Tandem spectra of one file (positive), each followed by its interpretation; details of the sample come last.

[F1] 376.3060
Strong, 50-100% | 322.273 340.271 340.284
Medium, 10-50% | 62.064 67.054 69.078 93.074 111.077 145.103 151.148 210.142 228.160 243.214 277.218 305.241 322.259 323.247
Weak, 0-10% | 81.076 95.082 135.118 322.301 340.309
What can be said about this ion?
Best ion formula, uncertain: C20H42NO5+. tR 18.4 min.

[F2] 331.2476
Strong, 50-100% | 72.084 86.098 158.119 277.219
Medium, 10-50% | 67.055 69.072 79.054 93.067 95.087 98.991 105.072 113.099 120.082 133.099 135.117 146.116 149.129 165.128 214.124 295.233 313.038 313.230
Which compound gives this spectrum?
By mass alone: 135.117 C10H15+, 120.082 C8H10N+, 79.054 C6H7+, 67.055 C5H7+. Often a marker: 120.082 (phenylalanine immonium); isomers are possible. tR 18.5 min.

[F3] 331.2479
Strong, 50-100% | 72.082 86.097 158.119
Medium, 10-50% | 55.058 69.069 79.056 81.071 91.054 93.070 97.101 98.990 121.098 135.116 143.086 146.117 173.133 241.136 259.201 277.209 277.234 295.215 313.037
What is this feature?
By mass alone: 173.133 C13H17+, 143.086 C11H11+, 97.101 C7H13+, 93.070 C7H9+, 91.054 C7H7+, 86.097 C5H12N+, 72.082 C4H10N+, 69.069 C5H9+. Often a marker: 91.054 (benzyl or tropylium), 86.097 (leucine or isoleucine immonium); isomers are possible. tR 18.5 min.

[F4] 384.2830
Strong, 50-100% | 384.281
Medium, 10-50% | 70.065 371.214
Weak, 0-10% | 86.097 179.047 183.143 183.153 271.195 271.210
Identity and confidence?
By mass alone: 86.097 C5H12N+, 70.065 C4H8N+. Often a marker: 86.097 (leucine or isoleucine immonium), 70.065 (proline immonium); isomers are possible. tR 18.7 min.

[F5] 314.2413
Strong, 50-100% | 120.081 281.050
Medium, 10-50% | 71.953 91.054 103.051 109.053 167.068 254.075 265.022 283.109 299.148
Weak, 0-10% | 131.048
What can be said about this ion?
By mass alone: 91.054 C7H7+. tR 18.7 min.

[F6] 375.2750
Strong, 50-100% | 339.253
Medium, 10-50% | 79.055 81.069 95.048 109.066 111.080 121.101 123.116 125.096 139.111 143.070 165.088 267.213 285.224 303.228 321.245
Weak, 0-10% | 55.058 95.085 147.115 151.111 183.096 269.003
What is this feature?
Best ion formula, uncertain: C20H39O6+. This scan alone may not settle the call. tR 18.7 min.
Peak assignments: 339.253: C20H35O4+ (2 H2O lost); 151.111: C10H15O+; 143.070: C7H11O3+; 125.096: C8H13O+; 123.116: C9H15+; 121.101: C9H13+; 111.080: C7H11O+; 95.085: C7H11+; 95.048: C6H7O+; 81.069: C6H9+; 79.055: C6H7+

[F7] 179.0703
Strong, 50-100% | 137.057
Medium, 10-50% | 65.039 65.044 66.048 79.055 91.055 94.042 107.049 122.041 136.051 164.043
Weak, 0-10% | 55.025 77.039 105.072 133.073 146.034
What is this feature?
By mass alone: 91.055 C7H7+, 79.055 C6H7+, 77.039 C6H5+, 65.039 C5H5+. Often a marker: 91.055 (benzyl or tropylium); isomers are possible. tR 18.5 min.

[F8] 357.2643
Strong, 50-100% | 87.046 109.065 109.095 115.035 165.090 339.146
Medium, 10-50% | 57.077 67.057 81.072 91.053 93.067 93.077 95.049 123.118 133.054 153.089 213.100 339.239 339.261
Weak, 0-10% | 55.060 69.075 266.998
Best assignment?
Best ion formula, uncertain: C20H37O5+. This scan alone may not settle the call. Much of the strong signal is not assigned to this ion. tR 18.6 min.

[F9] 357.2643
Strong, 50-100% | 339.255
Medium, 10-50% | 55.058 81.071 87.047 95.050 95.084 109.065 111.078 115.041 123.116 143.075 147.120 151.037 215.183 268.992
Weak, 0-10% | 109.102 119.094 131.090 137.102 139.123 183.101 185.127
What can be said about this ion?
Best ion formula, uncertain: C20H37O5+. tR 18.7 min.

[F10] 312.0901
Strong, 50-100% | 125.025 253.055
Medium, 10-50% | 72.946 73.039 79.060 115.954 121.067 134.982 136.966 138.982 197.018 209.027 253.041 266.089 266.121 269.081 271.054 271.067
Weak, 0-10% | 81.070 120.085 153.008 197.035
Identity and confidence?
By mass alone: 81.070 C6H9+, 73.039 C2H5N2O+. tR 18.4 min.

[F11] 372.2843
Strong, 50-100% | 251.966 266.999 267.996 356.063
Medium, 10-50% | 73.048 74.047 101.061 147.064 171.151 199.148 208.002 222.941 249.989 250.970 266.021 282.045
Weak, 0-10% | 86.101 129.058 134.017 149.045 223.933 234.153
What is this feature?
Best ion formula, uncertain: C19H38N3O4+. Much of the strong signal is not assigned to this ion. tR 18.6 min.

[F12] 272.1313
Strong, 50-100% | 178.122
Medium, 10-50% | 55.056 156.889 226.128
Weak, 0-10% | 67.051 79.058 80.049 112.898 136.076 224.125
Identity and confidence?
Tentative formulas, best first: C13H22NO3S+ (score 0.26, explains 39%). By mass alone: 80.049 C5H6N+. tR 18.4 min.

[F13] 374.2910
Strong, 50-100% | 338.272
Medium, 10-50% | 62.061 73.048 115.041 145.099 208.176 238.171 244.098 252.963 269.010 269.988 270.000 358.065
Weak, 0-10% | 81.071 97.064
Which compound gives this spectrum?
Best ion formula, uncertain: C20H40NO5+. Another ion of the same compound would help confirm this. tR 18.4 min.

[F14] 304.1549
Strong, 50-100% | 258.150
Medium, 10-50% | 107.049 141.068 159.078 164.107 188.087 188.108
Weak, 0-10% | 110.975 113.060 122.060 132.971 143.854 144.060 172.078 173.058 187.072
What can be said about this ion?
C17H22NO4+; most likely C17H21NO4 as [M+H]+. No structure assigned. tR 18.5 min.
Peak assignments: 258.150: C16H20NO2+ (CH2O2 lost); 188.108: C12H14NO+; 164.107: C10H14NO+; 122.060: C7H8NO+; 113.060: C6H9O2+; 107.049: C7H7O+

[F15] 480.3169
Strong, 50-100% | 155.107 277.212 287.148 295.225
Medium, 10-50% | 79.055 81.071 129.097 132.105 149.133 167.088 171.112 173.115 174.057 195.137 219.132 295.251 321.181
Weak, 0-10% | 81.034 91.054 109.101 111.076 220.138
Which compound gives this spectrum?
C23H46NO9+; most likely C23H42O9 as [M+NH4]+. No structure assigned. tR 18.5 min.

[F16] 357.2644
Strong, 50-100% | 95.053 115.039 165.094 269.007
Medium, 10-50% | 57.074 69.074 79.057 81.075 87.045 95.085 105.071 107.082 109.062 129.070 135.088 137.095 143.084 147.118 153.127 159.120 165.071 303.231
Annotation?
Best ion formula, uncertain: C20H37O5+. Much of the strong signal is not assigned to this ion. tR 18.5 min.

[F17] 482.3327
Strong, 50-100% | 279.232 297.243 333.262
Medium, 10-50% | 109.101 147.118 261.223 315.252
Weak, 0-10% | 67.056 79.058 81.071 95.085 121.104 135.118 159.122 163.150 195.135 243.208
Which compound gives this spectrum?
Ion formula C23H48NO9+; adduct and structure open. This scan alone may not settle the call. Much of the strong signal is not assigned to this ion. tR 18.4 min.

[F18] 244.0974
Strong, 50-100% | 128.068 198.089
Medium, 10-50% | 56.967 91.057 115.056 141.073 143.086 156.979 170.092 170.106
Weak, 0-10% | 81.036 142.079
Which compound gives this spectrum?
Mass differences fit C5H7NO3 to 115.056. By mass alone: 143.086 C11H11+. tR 18.7 min.

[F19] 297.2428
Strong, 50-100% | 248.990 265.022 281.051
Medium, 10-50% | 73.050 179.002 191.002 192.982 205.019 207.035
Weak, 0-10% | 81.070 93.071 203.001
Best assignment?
Reads as siloxane background ion. tR 18.4 min.

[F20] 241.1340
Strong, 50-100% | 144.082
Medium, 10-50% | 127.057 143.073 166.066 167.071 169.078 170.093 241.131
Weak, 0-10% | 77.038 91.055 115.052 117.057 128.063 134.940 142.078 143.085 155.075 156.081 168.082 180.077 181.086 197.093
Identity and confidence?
C15H17N2O+; most likely C15H16N2O as [M+H]+. No structure assigned. tR 18.3 min.
Peak assignments: 241.131: C15H17N2O+ precursor; 166.066: C12H8N+ (C3H9NO lost); 156.081: C11H10N+ (C4H7NO lost); 144.082: C10H10N+ (C5H7NO lost); 143.085: C11H11+ (C4H6N2O lost); 143.073: C10H9N+•; 91.055: C7H7+; 77.038: C6H5+
Ranked candidates for C15H16N2O [M+H]+: 2,3,6,7,12,12b-hexahydro-1H-indolo[2,3-a]quinolizin-4-one, O=C1CCCC2c3[nH]c4ccccc4c3CCN12: 0.12; CC1CC2c3[nH]c4ccccc4c3CCN2C1=O: 0.03; other: 0.85

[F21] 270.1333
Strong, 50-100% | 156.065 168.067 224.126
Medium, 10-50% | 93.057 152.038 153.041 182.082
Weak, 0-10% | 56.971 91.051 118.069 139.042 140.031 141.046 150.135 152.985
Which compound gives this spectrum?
C13H20NO5+; most likely C13H19NO5 as [M+H]+. No structure assigned. tR 18.3 min.
Peak assignments: 182.082: C9H12NO3+ (C4H8O2 lost); 168.067: C8H10NO3+; 156.065: C7H10NO3+; 153.041: C7H7NO3+•; 93.057: C6H7N+•

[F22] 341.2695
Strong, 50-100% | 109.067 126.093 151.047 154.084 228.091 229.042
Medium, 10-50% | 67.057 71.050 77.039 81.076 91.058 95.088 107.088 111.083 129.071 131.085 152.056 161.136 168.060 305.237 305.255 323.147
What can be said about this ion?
By mass alone: 129.071 C10H9+, 77.039 C6H5+. tR 18.3 min.

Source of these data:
Source given for the study: vinegar
Instrument: Agilent 5977B,  TripleTOF5600
Material: commercial vinegar
Data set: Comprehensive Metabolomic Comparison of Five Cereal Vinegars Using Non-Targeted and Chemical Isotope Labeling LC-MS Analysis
